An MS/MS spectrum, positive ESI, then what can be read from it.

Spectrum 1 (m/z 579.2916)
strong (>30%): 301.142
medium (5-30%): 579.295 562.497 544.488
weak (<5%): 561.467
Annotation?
Ion formula probably C32H44NaO8+. This scan alone may not settle the call. (p = 0.80). RT 299 s.

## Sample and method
Organism: Homo sapiens
Neuropathy: present
Clinical group: diabetic
Material: plasma
Method: reversed-phase LC-MS positive mode QTOF
Data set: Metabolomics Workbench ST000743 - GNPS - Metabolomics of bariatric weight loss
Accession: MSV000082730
